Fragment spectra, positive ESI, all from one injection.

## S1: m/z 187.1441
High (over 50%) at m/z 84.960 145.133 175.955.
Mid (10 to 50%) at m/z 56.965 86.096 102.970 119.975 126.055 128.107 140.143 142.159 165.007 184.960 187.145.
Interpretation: Best ion formula, uncertain: C9H19N2O2+. A better scan would help confirm this. Some main peaks are unassigned, so the spectrum may be mixed. tR 73 s.

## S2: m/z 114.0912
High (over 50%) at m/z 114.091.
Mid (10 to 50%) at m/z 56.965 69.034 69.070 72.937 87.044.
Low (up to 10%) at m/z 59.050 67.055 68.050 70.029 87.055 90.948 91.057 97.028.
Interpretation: C6H12NO+; most likely C6H11NO as [M+H]+. No structure assigned. tR 74 s.

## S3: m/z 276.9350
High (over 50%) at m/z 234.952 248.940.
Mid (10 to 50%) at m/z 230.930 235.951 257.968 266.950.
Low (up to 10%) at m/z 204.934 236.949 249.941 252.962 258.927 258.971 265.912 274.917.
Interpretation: Likely inorganic or metal-containing ion. tR 74 s.

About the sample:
Acquired on: Q Exactive
Study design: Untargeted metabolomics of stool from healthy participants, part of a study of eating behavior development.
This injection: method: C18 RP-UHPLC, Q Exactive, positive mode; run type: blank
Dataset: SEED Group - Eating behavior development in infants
